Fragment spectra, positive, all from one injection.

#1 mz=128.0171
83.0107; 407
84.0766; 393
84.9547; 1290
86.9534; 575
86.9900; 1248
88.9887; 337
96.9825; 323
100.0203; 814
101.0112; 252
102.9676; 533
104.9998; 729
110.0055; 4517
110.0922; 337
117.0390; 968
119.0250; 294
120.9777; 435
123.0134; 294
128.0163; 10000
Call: [M+H]+ of C5H5NOS; best candidate, uncertain: Pyrithione, On1ccccc1=S. This scan alone may not settle the call. (p = 0.62). Retention time: 0.2 min.
Ranked candidates for C5H5NOS [M+H]+: 0.62 Pyrithione, On1ccccc1=S; 0.38 not listed
Annotated peaks: 128.0163: precursor; 110.0055: C5H4NS+ loss of H2O; 100.0203: C4H6NS+ loss of CO; 86.9900: C3H3OS+ loss of C2H3N

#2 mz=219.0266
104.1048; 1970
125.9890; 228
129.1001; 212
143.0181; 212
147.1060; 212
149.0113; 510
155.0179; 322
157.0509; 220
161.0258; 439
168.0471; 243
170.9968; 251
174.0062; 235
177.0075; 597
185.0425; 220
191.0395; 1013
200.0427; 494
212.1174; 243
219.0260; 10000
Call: Formula: undetermined. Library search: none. Retention time: 0.2 min.

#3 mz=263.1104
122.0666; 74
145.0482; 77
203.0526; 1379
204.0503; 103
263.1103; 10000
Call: [M+Na]+ of C10H16N4O3; best candidate, uncertain: Anserine, Cn1cncc1CC(NC(=O)CCN)C(=O)O. This ion alone may not settle the call. (p = 0.51). Retention time: 0.2 min.
Annotated peaks: 263.1103: precursor; 203.0526: C7H8N4NaO2+ loss of C3H8O; 145.0482: C5H6N4Na+; 122.0666: C4H9N3Na+

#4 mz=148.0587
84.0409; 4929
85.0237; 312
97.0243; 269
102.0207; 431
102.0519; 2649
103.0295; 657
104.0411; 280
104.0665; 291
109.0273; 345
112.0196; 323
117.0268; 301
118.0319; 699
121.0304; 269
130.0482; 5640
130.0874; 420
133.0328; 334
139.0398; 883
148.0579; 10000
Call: Precursor loses H2O to 130.0482, CH2O2 to 102.0519. Formula: undetermined. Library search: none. Retention time: 0.3 min.

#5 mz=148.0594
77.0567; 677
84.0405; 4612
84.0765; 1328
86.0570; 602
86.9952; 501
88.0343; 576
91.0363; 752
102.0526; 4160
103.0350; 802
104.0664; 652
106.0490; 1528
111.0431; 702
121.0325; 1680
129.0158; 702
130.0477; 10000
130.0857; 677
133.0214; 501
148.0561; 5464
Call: Precursor loses H2O to 130.0477, C2H2O to 106.0490, CH2O2 to 102.0526. Fragments with one fitting formula: 106.0490 C3H8NO3+. Formula: undetermined. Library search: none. Retention time: 0.3 min.

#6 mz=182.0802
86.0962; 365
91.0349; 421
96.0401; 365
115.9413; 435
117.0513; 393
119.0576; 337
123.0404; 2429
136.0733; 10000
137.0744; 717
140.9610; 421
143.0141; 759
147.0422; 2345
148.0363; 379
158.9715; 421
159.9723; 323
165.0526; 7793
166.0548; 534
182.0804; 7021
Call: Likely formula C9H11NO3 ([M+H]+, ion C9H12NO3+). This scan alone may not settle the call. (p = 0.93). Retention time: 0.3 min.
Ranked candidates for C9H11NO3 [M+H]+: 0.32 Tyrosine, NC(Cc1ccc(O)cc1)C(=O)O; 0.68 not listed
Annotated peaks: 182.0804: precursor; 165.0526: C9H9O3+ loss of NH3; 147.0422: C9H7O2+ loss of H2O + NH3; 136.0733: C8H10NO+ loss of CH2O2

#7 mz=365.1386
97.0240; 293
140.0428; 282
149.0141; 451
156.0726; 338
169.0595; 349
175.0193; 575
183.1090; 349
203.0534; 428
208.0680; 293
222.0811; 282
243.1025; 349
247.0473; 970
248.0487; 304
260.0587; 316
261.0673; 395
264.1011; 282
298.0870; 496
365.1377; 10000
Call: Ion formula probably C20H22NaO5+. This ion alone may not settle the call. Retention time: 0.5 min.

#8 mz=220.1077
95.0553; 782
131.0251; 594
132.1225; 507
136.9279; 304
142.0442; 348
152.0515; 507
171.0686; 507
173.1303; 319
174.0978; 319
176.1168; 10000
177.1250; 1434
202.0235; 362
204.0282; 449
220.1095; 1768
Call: Precursor loses CO2 to 176.1168. Candidate ion formulas, none certain: C11H14N3O2+ (33% of fragment height). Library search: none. Retention time: 0.6 min.

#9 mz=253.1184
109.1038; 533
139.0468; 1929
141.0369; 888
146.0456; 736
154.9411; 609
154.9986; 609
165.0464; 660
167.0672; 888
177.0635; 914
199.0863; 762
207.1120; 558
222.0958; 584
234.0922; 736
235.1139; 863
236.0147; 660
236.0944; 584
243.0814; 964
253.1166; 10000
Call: Ion formula probably C12H17N2O4+. This scan alone may not settle the call. Retention time: 0.8 min.

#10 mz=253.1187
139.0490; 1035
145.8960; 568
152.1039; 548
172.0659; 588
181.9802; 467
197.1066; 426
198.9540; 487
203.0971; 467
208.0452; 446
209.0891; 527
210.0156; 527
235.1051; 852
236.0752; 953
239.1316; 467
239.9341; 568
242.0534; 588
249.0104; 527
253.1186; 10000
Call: Ion formula probably C12H17N2O4+. This scan alone may not settle the call. Retention time: 0.8 min.

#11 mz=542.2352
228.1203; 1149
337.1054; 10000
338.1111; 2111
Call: Candidate ion formulas, none certain: C29H36NO9+ (95% of fragment height). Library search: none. Retention time: 0.9 min.

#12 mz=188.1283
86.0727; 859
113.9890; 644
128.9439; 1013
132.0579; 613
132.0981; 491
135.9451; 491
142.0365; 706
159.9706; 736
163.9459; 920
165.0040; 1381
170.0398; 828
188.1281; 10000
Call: Ion formula probably C9H18NO3+. This ion alone may not settle the call. Retention time: 0.9 min.

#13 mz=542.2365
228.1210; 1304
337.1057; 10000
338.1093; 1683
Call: Candidate ion formulas, none certain: C27H37NNaO9+ (100% of fragment height). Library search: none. Retention time: 0.9 min.

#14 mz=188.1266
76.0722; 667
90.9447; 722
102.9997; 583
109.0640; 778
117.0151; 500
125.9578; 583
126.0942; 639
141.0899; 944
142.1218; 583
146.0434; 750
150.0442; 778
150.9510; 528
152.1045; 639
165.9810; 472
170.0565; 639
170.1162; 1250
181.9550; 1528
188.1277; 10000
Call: Ion formula probably C9H18NO3+. This ion alone may not settle the call. Retention time: 0.9 min.

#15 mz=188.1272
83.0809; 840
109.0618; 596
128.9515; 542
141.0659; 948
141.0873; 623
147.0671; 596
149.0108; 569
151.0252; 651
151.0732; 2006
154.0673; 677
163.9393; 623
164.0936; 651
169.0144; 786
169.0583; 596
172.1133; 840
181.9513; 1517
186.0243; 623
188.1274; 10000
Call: Ion formula probably C9H18NO3+. This ion alone may not settle the call. Retention time: 0.9 min.

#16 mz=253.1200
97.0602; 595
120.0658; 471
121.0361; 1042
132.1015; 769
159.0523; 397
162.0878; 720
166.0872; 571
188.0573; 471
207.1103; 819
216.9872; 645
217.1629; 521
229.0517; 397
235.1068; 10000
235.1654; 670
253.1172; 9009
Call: Likely formula C12H16N2O4 ([M+H]+, ion C12H17N2O4+). This scan alone may not settle the call. (p = 0.72). Retention time: 1.2 min.
Annotated peaks: 253.1172: precursor; 235.1068: C12H15N2O3+ loss of H2O; 207.1103: C11H15N2O2+ loss of CH2O2; 132.1015: C6H14NO2+; 120.0658: C4H10NO3+

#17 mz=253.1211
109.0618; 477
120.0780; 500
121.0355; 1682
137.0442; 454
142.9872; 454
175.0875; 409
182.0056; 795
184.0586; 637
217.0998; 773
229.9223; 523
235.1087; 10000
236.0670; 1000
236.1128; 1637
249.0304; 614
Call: Precursor loses H2O to 235.1087. Candidate ion formulas, none certain: C10H22O5P+ (43% of fragment height); C9H21N2O4S+ (52% of fragment height). Top candidate: [M+H]+ of C10H21O5P. Under C10H22O5P+: fragments: 235.1087 C10H20O4P+, 217.0998 C10H18O3P+. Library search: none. Retention time: 1.2 min.

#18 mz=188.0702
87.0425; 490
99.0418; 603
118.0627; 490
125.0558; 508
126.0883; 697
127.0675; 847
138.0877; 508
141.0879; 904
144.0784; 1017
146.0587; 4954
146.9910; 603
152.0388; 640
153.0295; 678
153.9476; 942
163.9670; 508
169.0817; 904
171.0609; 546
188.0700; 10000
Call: The ion is C11H10NO2+. Retention time: 1.2 min.

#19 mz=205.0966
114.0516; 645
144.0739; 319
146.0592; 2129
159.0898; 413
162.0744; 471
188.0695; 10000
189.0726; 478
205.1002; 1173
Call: Likely Tryptophan, NC(Cc1c[nH]c2ccccc12)C(=O)O (C11H12N2O2, [M+H]+). Class: Indoles and derivatives. This scan alone may not settle the call. (p = 0.79). Retention time: 1.2 min.
Ranked candidates for C11H12N2O2 [M+H]+: 0.79 Tryptophan, NC(Cc1c[nH]c2ccccc12)C(=O)O; 0.21 not listed
Annotated peaks: 188.0695: C11H10NO2+ loss of NH3; 159.0898: C10H11N2+ tryptophan immonium; 146.0592: C9H8NO+ loss of C2H5NO

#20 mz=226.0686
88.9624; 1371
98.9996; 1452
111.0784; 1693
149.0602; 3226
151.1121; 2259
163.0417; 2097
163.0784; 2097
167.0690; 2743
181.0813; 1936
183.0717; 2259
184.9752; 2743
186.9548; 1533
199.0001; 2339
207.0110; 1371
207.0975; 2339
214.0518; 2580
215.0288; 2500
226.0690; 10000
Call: The ion is C8H13NNaO5+. This ion alone may not settle the call. Retention time: 1.3 min.

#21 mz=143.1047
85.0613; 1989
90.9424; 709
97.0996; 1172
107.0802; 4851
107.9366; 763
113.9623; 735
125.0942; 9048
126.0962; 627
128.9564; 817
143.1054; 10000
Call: Precursor loses H2O to 125.0942, CH2O2 to 97.0996. Fragments with one fitting formula: 97.0996 C7H13+. Formula: undetermined. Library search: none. Retention time: 1.4 min.

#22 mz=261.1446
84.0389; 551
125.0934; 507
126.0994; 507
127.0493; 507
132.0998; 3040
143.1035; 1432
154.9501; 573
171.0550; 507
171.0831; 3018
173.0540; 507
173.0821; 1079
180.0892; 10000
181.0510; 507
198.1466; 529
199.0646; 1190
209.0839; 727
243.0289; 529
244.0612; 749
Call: [M+H]+ of C11H20N2O5; a weak lead is gamma-Glutamylleucine, CC(C)CC(NC(=O)CCC(N)C(=O)O)C(=O)O or something close to it. (p = 0.55). Retention time: 1.5 min.
Ranked candidates for C11H20N2O5 [M+H]+: 0.14 gamma-Glutamylleucine, CC(C)CC(NC(=O)CCC(N)C(=O)O)C(=O)O; 0.10 gamma-Glu-Ile, CCC(C)C(NC(=O)CCC(N)C(=O)O)C(=O)O; 0.05 2-[[(4S)-4-amino-4-carboxybutanoyl]amino]hexanoic acid, CCCCC(NC(=O)CCC(N)C(=O)O)C(=O)O; 0.71 not listed
Annotated peaks: 173.0540: C6H9N2O4+ loss of C5H12O; 132.0998: C6H14NO2+; 127.0493: C5H7N2O2+

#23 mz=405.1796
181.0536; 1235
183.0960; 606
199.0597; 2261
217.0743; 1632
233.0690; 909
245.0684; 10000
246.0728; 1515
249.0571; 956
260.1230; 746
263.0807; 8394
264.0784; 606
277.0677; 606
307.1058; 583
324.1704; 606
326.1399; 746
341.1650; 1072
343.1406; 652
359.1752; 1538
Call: Ion formula probably C24H25N2O4+. This scan alone may not settle the call. (p = 0.77). Retention time: 1.5 min.
Annotated peaks: 359.1752: C23H23N2O2+ loss of CH2O2; 343.1406: C22H19N2O2+ loss of C2H6O2; 341.1650: C23H21N2O+ loss of CH2O2 + H2O; 307.1058: C18H15N2O3+ loss of C6H10O; 263.0807: C16H11N2O2+; 245.0684: C16H9N2O+; 233.0690: C15H9N2O+; 217.0743: C15H9N2+

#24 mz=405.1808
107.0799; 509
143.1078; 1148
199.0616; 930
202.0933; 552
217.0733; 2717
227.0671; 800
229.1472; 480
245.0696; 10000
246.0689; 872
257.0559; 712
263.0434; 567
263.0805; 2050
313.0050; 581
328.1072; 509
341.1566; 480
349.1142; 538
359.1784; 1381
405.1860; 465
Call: Ion formula probably C24H25N2O4+. (p = 0.53). Retention time: 1.5 min.
Annotated peaks: 349.1142: C20H17N2O4+ loss of C4H8; 263.0805: C16H11N2O2+; 245.0696: C16H9N2O+; 227.0671: C14H11O3+; 217.0733: C15H9N2+; 107.0799: C3H11N2O2+

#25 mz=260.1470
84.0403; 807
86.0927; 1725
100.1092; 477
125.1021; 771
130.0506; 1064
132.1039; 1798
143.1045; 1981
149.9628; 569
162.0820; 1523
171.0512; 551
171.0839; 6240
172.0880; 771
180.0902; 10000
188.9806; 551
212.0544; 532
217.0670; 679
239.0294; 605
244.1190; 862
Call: Ion formula probably C12H22NO5+. This spectrum alone may not be enough to confirm it. Some main peaks are unassigned, so the spectrum may be mixed. Retention time: 1.5 min.

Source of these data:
Source: Homo sapiens
Instrument: maXis
Sample: clinical group: healthy; material: skin
Data set: DrugMetabolism
